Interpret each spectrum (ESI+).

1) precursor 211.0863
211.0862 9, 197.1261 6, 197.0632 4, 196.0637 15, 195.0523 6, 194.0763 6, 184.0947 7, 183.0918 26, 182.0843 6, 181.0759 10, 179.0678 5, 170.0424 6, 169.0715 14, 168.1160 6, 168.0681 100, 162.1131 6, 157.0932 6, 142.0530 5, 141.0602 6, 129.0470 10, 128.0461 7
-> C13H11N2O+; most likely C13H10N2O as [M+H]+. No structure assigned. A better scan would help confirm this. Confidence 0.80. Elutes at 0.8 min.
Annotated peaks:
181.0759 C12H9N2+
183.0918 C12H11N2+
211.0862 C13H11N2O+ (precursor)
Chance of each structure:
Pyocyanin, C[n+]1c2ccccc2nc2c([O-])cccc21 as [M+H]+ (35%)
C[n+]1c2ccccc2nc2cc(O)ccc21 as [M]+ (3%)
something else (62%)

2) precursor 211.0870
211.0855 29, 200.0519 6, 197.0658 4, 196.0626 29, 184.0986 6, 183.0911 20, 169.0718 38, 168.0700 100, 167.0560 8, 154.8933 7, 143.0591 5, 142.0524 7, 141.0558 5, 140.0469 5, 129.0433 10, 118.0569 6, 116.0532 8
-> The ion is C13H11N2O+. A better scan would help confirm this. Some main peaks are unassigned, so the spectrum may be mixed. Elutes at 0.9 min.

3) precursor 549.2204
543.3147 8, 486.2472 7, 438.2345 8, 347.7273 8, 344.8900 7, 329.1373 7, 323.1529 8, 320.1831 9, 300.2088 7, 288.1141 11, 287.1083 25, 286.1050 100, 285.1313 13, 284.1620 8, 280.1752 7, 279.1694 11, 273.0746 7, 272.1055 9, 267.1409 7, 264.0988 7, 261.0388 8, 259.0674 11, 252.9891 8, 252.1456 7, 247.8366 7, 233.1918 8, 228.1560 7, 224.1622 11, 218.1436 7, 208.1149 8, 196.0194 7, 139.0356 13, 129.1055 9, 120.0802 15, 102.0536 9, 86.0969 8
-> Low-mass fragments fit 102.0536 C4H8NO2+, 86.0969 C5H12N+. Elutes at 3.8 min.

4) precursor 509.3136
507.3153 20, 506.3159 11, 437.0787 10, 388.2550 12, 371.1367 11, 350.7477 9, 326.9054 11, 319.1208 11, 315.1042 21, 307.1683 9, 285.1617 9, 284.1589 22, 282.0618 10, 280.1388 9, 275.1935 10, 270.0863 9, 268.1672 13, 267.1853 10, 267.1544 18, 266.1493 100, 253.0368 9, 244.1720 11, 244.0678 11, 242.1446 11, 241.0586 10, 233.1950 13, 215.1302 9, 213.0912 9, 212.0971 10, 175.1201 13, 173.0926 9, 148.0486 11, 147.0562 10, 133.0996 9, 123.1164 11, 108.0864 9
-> The ion is C32H42N2NaO2+. Another ion of the same compound would help confirm this. Some main peaks are unassigned, so the spectrum may be mixed. Elutes at 5.4 min.

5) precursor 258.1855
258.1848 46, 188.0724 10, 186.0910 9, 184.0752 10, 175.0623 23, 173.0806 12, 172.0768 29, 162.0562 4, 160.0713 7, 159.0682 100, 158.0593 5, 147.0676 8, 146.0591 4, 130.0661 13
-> [M+H]+ of C17H23NO; best candidate, uncertain: 2-n-octyl-4-hydroxyquinoline, CCCCCCCCc1cc(=O)c2ccccc2[nH]1. Likely class: Quinolines and derivatives. Confidence 0.61. Elutes at 6.0 min.
Annotated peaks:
130.0661 C9H8N+
146.0591 C9H8NO+
158.0593 C10H8NO+
172.0768 C11H10NO+
186.0910 C12H12NO+
Chance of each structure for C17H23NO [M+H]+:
2-n-octyl-4-hydroxyquinoline, CCCCCCCCc1cc(=O)c2ccccc2[nH]1 (61%)
2-(6-methylheptyl)-1H-quinolin-4-one, CC(C)CCCCCc1cc(=O)c2ccccc2[nH]1 (5%)
2-(4-methylheptyl)-1H-quinolin-4-one, CCCC(C)CCCc1cc(=O)c2ccccc2[nH]1 (4%)
something else (30%)

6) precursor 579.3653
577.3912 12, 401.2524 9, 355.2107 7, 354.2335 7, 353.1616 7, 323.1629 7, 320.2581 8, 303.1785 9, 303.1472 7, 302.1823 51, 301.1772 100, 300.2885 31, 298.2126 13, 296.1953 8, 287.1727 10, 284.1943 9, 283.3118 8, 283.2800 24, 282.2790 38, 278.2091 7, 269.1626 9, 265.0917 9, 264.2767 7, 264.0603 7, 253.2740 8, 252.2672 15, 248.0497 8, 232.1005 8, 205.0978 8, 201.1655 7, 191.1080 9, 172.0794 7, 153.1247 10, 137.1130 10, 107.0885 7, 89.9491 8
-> The ion is C34H52NaO6+. A better scan would help confirm this. Elutes at 6.5 min.

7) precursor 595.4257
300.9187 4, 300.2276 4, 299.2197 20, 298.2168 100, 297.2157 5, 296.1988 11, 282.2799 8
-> Ion formula probably C40H55N2O2+. Confidence 0.60. Elutes at 6.6 min.
Annotated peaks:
282.2799 C18H36NO+
296.1988 C20H26NO+
298.2168 C20H28NO+

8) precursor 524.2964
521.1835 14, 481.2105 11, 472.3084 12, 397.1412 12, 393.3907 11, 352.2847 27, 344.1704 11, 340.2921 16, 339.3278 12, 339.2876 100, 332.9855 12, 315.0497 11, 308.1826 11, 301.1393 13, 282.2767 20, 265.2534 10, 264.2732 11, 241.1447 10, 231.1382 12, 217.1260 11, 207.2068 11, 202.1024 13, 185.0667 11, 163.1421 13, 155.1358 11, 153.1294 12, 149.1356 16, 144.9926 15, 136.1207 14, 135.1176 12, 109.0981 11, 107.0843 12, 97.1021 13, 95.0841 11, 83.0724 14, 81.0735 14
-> Ion formula probably C24H47NO9P+. Elutes at 6.6 min.

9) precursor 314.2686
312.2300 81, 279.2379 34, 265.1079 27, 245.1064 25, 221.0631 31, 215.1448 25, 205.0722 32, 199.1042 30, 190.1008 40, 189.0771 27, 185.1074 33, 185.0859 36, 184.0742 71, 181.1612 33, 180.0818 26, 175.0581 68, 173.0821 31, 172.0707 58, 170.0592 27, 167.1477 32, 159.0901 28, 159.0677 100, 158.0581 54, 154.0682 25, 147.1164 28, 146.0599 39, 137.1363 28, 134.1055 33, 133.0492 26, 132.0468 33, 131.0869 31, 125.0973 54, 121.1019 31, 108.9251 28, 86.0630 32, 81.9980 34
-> Low-mass fragments fit 125.0973 C8H13O+. Elutes at 7.4 min.

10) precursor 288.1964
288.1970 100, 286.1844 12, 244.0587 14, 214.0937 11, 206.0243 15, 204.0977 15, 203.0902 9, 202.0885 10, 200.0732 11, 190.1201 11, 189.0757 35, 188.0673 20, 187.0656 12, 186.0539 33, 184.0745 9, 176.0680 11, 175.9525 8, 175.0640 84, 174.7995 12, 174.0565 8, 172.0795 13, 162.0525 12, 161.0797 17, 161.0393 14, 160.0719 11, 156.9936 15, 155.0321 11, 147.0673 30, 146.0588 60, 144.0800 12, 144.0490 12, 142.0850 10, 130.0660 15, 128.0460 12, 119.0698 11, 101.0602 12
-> The ion is C18H26NO2+. Some main peaks are unassigned, so the spectrum may be mixed. Elutes at 7.9 min.

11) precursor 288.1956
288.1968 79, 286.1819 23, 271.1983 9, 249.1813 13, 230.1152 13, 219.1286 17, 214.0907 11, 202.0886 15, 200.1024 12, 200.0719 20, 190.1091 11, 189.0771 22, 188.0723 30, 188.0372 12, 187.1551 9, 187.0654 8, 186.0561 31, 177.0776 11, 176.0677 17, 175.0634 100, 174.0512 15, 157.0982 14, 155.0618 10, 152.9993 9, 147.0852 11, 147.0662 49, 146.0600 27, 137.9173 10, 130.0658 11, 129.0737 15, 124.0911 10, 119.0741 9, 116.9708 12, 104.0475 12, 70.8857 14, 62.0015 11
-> The ion is C18H26NO2+. Some main peaks are unassigned, so the spectrum may be mixed. Elutes at 8.0 min.

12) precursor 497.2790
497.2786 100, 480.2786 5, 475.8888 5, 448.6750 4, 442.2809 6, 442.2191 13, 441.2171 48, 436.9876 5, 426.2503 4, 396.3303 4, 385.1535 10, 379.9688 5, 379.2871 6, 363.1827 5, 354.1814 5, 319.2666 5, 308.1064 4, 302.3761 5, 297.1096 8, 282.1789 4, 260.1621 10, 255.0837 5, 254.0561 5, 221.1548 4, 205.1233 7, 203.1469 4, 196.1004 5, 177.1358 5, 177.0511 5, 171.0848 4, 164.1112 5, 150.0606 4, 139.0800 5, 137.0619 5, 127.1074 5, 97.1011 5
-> Ion formula probably C28H43NaO4P+. Another ion of the same compound would help confirm this. Elutes at 8.2 min.

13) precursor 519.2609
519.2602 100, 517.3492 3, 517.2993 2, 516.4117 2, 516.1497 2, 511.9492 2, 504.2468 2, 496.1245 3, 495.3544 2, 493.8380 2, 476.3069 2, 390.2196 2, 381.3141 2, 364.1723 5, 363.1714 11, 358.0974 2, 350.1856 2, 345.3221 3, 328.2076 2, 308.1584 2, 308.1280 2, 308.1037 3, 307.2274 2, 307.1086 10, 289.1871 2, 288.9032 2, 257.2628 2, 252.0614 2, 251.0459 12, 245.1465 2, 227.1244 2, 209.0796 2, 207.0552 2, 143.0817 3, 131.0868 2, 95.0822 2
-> Precursor loses C5H7NO3 to 390.2196. Low-mass fragments fit 131.0868 C10H11+. Elutes at 8.2 min.

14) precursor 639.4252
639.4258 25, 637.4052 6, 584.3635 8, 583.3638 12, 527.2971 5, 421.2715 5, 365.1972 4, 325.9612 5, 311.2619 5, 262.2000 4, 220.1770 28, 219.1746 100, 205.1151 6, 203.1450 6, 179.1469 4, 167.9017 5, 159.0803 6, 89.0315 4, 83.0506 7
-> Ion formula probably C39H59O7+. Confidence 0.58. Elutes at 8.5 min.
Annotated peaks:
159.0803 C11H11O+
219.1746 C15H23O+
365.1972 C20H29O6+
421.2715 C28H37O3+
527.2971 C31H43O7+
583.3638 C35H51O7+
639.4258 C39H59O7+ (precursor)

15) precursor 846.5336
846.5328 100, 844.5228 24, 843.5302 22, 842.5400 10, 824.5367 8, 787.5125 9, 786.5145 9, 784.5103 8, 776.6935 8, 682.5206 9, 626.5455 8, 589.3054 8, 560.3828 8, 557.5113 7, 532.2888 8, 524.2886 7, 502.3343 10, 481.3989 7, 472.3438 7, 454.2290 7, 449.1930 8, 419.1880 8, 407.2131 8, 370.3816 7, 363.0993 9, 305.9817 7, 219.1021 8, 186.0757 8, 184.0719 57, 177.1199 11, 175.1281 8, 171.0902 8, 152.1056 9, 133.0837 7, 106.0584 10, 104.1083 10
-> Precursor loses C2H4O2 to 786.5145. Low-mass fragments fit 104.1083 C5H14NO+. Elutes at 9.7 min.

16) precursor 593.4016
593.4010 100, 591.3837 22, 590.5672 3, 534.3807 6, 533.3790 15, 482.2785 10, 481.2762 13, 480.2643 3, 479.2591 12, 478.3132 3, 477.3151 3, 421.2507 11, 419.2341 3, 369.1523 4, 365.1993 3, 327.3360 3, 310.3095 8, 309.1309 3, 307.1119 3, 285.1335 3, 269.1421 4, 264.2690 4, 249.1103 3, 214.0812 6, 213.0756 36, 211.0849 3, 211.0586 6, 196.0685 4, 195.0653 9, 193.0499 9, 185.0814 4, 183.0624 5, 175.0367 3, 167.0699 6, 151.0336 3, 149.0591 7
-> [M+Na]+ of C32H58O8; best candidate, uncertain: tris(2-ethylhexyl) 2-acetyloxypropane-1,2,3-tricarboxylate, CCCCC(CC)COC(=O)CC(CC(=O)OCC(CC)CCCC)(OC(C)=O)C(=O)OCC(CC)CCCC. Likely class: Carboxylic acids and derivatives. Confidence 0.54. Elutes at 10.1 min.
Annotated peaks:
149.0591 C9H9O2+
167.0699 C9H11O3+
175.0367 C8H8NaO3+
183.0624 C7H12NaO4+
185.0814 C9H13O4+
193.0499 C10H9O4+
195.0653 C10H11O4+
213.0756 C10H13O5+
285.1335 C14H21O6+
369.1523 C16H26NaO8+
477.3151 C26H46NaO6+
479.2591 C24H40NaO8+
481.2762 C24H42NaO8+
533.3790 C30H54NaO6+
593.4010 C32H58NaO8+ (precursor)
Chance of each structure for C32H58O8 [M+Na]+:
tris(2-ethylhexyl) 2-acetyloxypropane-1,2,3-tricarboxylate, CCCCC(CC)COC(=O)CC(CC(=O)OCC(CC)CCCC)(OC(C)=O)C(=O)OCC(CC)CCCC (54%)
CC(=O)OC(CC(=O)OCCCCCC(C)C)(CC(=O)OCCCCCC(C)C)C(=O)OCCCCCC(C)C (6%)
something else (40%)

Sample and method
Source given for the study: Homo sapiens
MS platform: maXis
Preparation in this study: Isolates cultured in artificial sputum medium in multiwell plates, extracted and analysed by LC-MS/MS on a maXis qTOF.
Medium: artificial sputum medium
Material: culture
Study: CF Strains ASM Media
Repository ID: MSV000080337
